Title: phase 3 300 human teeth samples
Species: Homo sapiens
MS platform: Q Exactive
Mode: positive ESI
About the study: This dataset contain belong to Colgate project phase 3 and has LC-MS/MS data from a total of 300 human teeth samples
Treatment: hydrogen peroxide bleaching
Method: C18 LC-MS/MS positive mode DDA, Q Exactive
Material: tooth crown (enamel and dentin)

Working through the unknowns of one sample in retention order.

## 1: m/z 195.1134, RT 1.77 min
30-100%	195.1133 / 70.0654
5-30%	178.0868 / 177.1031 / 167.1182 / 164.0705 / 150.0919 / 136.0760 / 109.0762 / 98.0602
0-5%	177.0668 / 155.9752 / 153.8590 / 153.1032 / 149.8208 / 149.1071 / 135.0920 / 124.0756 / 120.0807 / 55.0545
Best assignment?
[M+H]+ of C10H14N2O2; probably O=C1C2CCCN2C(=O)C2CCCN12 or a near isomer. Likely class: Carboxylic acids and derivatives. Confidence 0.74.
Candidates for C10H14N2O2 [M+H]+, with the chance of each: O=C1C2CCCN2C(=O)C2CCCN12 0.74; other 0.26
Fragment ions: 55.0545 = C4H7+; 70.0654 = C4H8N+; 98.0602 = C5H8NO+ loss of C5H7NO; 109.0762 = C6H9N2+ loss of C4H6O2; 120.0807 = C8H10N+ loss of C2H5NO2; 124.0756 = C7H10NO+ loss of C3H5NO; 135.0920 = C8H11N2+ loss of C2H4O2; 136.0760 = C8H10NO+ loss of C2H5NO; 149.1071 = C9H13N2+ loss of CH2O2; 150.0919 = C9H12NO+ loss of CH3NO; 153.1032 = C8H13N2O+ loss of C2H2O; 164.0705 = C9H10NO2+ loss of CH5N; 167.1182 = C9H15N2O+ loss of CO; 177.1031 = C10H13N2O+ loss of H2O; 178.0868 = C10H12NO2+ loss of NH3; 195.1133 = C10H15N2O2+ (precursor)

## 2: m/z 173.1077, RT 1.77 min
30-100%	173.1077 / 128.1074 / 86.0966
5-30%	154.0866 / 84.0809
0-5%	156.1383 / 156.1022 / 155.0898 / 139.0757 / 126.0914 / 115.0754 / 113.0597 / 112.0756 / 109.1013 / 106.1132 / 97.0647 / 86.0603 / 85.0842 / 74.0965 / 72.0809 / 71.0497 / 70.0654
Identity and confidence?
Best ion formula, uncertain: C11H13N2+.

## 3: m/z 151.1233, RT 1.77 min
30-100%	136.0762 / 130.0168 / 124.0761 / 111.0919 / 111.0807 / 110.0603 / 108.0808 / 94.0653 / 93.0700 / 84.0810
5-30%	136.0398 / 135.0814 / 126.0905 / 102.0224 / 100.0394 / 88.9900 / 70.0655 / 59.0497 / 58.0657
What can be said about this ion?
Best ion formula, uncertain: C9H15N2+. This scan alone may not settle the call. Much of the strong signal is not assigned to this ion.

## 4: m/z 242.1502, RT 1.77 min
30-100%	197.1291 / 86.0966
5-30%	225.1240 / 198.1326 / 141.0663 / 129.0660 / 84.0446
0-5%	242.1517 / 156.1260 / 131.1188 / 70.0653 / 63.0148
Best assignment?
[M+H]+ of C11H19N3O3; a weak lead is CC(C)CC1NC(=O)C(CCC(N)=O)NC1=O or something close to it. Likely class: Carboxylic acids and derivatives. Confidence 0.51.
Candidates for C11H19N3O3 [M+H]+, with the chance of each: CC(C)CC1NC(=O)C(CCC(N)=O)NC1=O 0.51; CC(C)CC(NC(=O)C1CCC(=O)N1)C(N)=O 0.14; other 0.35
Fragment ions: 84.0446 = C4H6NO+; 86.0966 = C5H12N+; 129.0660 = C5H9N2O2+; 141.0663 = C6H9N2O2+; 197.1291 = C10H17N2O2+ loss of CH3NO; 225.1240 = C11H17N2O3+ loss of NH3; 242.1517 = C11H20N3O3+ (precursor)

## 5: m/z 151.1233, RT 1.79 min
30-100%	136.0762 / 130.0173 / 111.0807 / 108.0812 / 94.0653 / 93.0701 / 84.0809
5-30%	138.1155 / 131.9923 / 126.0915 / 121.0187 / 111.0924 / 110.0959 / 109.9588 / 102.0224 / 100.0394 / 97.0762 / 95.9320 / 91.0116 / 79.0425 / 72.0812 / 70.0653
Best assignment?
Best ion formula, uncertain: C9H15N2+. Much of the strong signal is not assigned to this ion.

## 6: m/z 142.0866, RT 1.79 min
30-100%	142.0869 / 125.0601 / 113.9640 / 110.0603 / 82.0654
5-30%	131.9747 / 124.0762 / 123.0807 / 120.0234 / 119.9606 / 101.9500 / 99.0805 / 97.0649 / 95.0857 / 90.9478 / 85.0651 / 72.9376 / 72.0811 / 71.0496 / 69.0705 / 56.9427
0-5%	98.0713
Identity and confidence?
C7H12NO2+; most likely C7H11NO2 as [M+H]+. No structure assigned. Confidence 0.83.
Fragment ions: 69.0705 = C5H9+ loss of C2H3NO2; 71.0496 = C4H7O+ loss of C3H5NO; 72.0811 = C4H10N+ loss of C3H2O2; 82.0654 = C5H8N+ loss of C2H4O2; 85.0651 = C5H9O+ loss of C2H3NO; 97.0649 = C6H9O+ loss of CH3NO; 99.0805 = C6H11O+ loss of HNCO; 110.0603 = C6H8NO+ loss of CH4O; 124.0762 = C7H10NO+ loss of H2O; 125.0601 = C7H9O2+ loss of NH3; 142.0869 = C7H12NO2+ (precursor)

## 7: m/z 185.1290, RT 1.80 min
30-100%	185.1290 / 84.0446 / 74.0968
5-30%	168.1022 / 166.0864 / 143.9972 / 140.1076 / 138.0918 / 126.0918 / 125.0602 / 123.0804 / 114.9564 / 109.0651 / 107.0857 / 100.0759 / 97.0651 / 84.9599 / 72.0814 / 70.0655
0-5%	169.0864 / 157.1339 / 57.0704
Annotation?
C9H17N2O2+; most likely C9H16N2O2 as [M+H]+. No structure assigned. Likely class: Carboxylic acids and derivatives. Confidence 0.85.
Fragment ions: 57.0704 = C4H9+; 70.0655 = C4H8N+; 72.0814 = C4H10N+; 74.0968 = C4H12N+; 84.0446 = C4H6NO+; 97.0651 = C6H9O+ loss of C3H8N2O; 100.0759 = C5H10NO+ loss of C4H7NO; 107.0857 = C8H11+ loss of CH6N2O2; 109.0651 = C7H9O+ loss of C2H8N2O; 125.0602 = C7H9O2+ loss of C2H8N2; 126.0918 = C7H12NO+ loss of C2H5NO; 138.0918 = C8H12NO+ loss of CH5NO; 140.1076 = C8H14NO+ loss of CH3NO; 157.1339 = C8H17N2O+ loss of CO; 168.1022 = C9H14NO2+ loss of NH3; 185.1290 = C9H17N2O2+ (precursor)

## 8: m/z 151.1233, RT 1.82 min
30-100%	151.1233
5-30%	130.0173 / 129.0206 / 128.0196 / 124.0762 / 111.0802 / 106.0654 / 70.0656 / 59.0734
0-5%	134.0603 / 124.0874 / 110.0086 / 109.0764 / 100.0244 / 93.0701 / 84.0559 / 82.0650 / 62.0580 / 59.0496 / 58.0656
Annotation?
Best ion formula, uncertain: C9H15N2+.

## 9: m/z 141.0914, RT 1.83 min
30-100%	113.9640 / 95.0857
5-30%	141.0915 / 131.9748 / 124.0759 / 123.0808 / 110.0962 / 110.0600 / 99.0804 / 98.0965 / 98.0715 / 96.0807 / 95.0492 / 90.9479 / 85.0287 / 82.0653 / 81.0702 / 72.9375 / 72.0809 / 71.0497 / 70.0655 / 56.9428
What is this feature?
Precursor loses C2H2O to 99.0804, CH2O2 to 95.0857, C4H8 to 85.0287. Fragments with one fitting formula: 110.0600 C6H8NO+, 99.0804 C6H11O+, 98.0715 C4H8N3+, 96.0807 C6H10N+, 95.0857 C7H11+, 95.0492 C6H7O+, 85.0287 C4H5O2+, 82.0653 C5H8N+, 81.0702 C6H9+, 72.0809 C4H10N+, 71.0497 C4H7O+, 70.0655 C4H8N+. Often a marker: 70.0655 (proline immonium); isomers are possible.

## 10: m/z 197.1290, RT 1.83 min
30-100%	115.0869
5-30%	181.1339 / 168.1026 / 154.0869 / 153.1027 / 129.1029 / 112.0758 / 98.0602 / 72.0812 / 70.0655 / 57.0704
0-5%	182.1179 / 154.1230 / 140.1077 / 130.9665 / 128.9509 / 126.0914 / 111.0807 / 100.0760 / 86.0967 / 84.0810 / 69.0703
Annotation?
Best ion formula, uncertain: C10H17N2O2+. Confidence 0.76.
Fragment ions: 57.0704 = C4H9+; 69.0703 = C5H9+; 70.0655 = C4H8N+; 72.0812 = C4H10N+; 84.0810 = C5H10N+; 98.0602 = C5H8NO+ loss of C5H9NO; 112.0758 = C6H10NO+ loss of C4H7NO; 115.0869 = C5H11N2O+ loss of C5H6O; 129.1029 = C6H13N2O+ loss of C4H4O; 153.1027 = C8H13N2O+ loss of C2H4O; 154.0869 = C8H12NO2+ loss of C2H5N; 168.1026 = C9H14NO2+ loss of CH3N

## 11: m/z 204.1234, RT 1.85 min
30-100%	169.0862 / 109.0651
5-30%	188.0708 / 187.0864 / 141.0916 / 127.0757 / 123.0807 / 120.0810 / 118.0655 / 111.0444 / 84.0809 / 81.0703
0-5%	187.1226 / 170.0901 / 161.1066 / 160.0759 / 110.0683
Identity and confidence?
Tentative formulas, best first: C9H18NO4+ (score 0.87, explains 75%). If C9H18NO4+: peaks explained: 169.0862 C9H13O3+, 141.0916 C8H13O2+, 127.0757 C7H11O2+, 120.0810 C8H10N+, 118.0655 C8H8N+, 111.0444 C6H7O2+, 109.0651 C7H9O+, 84.0809 C5H10N+, 81.0703 C6H9+. Precursor loses H2O + NH3 to 169.0862.

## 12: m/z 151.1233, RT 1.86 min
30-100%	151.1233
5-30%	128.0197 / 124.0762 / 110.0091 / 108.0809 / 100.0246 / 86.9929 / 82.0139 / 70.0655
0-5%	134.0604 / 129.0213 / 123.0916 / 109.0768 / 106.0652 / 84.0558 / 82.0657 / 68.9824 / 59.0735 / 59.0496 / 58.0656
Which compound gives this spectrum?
Best ion formula, uncertain: C9H15N2+. This scan alone may not settle the call.

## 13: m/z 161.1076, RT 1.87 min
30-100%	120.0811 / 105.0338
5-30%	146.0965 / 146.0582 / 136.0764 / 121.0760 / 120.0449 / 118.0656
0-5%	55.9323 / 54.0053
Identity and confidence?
Best ion formula, uncertain: C10H13N2+. Much of the strong signal is not assigned to this ion.

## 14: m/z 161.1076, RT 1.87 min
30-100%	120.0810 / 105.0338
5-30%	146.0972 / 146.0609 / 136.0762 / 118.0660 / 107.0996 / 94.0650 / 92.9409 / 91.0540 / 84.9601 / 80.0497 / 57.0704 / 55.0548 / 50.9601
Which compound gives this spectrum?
Best ion formula, uncertain: C10H13N2+. Much of the strong signal is not assigned to this ion.

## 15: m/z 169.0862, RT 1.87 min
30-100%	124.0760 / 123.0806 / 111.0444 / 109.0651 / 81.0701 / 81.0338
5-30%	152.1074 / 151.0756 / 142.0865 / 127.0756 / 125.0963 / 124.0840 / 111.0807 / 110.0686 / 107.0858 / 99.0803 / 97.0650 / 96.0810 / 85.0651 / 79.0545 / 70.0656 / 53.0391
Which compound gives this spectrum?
Precursor loses C2H2O to 127.0756, CO2 to 125.0963, C2H4O2 to 109.0651. Fragments with one fitting formula: 127.0756 C7H11O2+, 125.0963 C8H13O+, 124.0760 C7H10NO+, 111.0807 C7H11O+, 111.0444 C6H7O2+, 109.0651 C7H9O+, 107.0858 C8H11+, 99.0803 C6H11O+, 97.0650 C6H9O+, 96.0810 C6H10N+, 85.0651 C5H9O+, 81.0701 C6H9+, 81.0338 C5H5O+, 79.0545 C6H7+, 53.0391 C4H5+.

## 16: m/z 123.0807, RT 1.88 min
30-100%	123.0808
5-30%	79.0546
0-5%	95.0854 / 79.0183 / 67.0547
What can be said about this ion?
C8H11O+; most likely C8H10O as [M+H]+. No structure assigned. Confidence 0.85.
Candidates for C8H10O [M+H]+, with the chance of each: 2-Phenylethanol, OCCc1ccccc1 0.26; 2-[(1R,2S,5R)-2-bicyclo[3.1.0]hex-3-enyl]acetaldehyde, O=CCC1C=CC2CC12 0.04; 3-cyclopenta-1,4-dien-1-ylpropanal, O=CCCC1=CCC=C1 0.03; other 0.67
Fragment ions: 67.0547 = C5H7+ loss of C3H4O; 79.0183 = C5H3O+ loss of C3H8; 79.0546 = C6H7+ loss of C2H4O; 95.0854 = C7H11+ loss of CO

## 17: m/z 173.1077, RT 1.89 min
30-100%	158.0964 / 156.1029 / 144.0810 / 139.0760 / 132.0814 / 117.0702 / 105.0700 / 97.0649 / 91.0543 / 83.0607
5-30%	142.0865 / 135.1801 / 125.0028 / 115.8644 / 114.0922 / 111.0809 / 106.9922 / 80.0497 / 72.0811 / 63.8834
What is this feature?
Best ion formula, uncertain: C11H13N2+. This scan alone may not settle the call.

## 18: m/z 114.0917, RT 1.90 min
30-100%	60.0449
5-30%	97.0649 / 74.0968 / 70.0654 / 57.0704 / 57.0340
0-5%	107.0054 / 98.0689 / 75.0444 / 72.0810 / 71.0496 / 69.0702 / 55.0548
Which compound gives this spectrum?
C6H12NO+; most likely C6H11NO as [M+H]+. No structure assigned. Confidence 0.78.
Fragment ions: 55.0548 = C4H7+ loss of C2H5NO; 57.0340 = C3H5O+ loss of C3H7N; 57.0704 = C4H9+ loss of C2H3NO; 60.0449 = C2H6NO+ loss of C4H6; 69.0702 = C5H9+ loss of CH3NO; 70.0654 = C4H8N+ loss of C2H4O; 97.0649 = C6H9O+ loss of NH3

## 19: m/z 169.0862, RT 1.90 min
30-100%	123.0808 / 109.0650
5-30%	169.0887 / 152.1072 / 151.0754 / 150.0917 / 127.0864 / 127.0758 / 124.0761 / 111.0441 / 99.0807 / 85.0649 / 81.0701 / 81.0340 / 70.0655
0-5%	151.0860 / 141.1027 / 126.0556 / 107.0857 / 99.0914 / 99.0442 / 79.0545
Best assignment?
Precursor loses H2O to 151.0754, C2H2O to 127.0758, C2H4O2 to 109.0650. Fragments with one fitting formula: 127.0758 C7H11O2+, 124.0761 C7H10NO+, 111.0441 C6H7O2+, 109.0650 C7H9O+, 99.0807 C6H11O+, 85.0649 C5H9O+, 81.0701 C6H9+, 81.0340 C5H5O+.

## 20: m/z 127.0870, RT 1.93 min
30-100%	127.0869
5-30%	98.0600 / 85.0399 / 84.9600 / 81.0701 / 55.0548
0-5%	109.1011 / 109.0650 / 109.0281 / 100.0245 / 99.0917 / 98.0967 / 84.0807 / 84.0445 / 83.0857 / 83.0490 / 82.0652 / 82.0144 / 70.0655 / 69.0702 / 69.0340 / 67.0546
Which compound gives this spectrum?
Best ion formula, uncertain: C6H11N2O+. Possibly formed in the source. Confidence 0.85.
Fragment ions: 55.0548 = C4H7+ loss of C2H4N2O; 67.0546 = C5H7+ loss of CH4N2O; 69.0340 = C4H5O+ loss of C2H6N2; 69.0702 = C5H9+ loss of CH2N2O; 70.0655 = C4H8N+ loss of C2H3NO; 82.0652 = C5H8N+ loss of CH3NO; 83.0490 = C5H7O+ loss of CH4N2; 84.0445 = C4H6NO+ loss of C2H5N; 84.0807 = C5H10N+ loss of HNCO; 85.0399 = C3H5N2O+ loss of C3H6; 98.0600 = C5H8NO+ loss of CH3N; 99.0917 = C5H11N2+ loss of CO; 127.0869 = C6H11N2O+ (precursor)

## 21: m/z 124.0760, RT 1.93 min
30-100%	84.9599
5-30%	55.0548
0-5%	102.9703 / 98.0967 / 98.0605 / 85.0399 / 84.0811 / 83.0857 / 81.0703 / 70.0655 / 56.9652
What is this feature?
Best ion formula, uncertain: C7H10NO+. This scan alone may not settle the call. Much of the strong signal is not assigned to this ion.

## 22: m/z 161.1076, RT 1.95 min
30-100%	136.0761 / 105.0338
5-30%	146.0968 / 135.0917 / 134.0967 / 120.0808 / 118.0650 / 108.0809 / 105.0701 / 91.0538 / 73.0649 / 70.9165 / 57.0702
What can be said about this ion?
Best ion formula, uncertain: C10H13N2+. Much of the strong signal is not assigned to this ion.
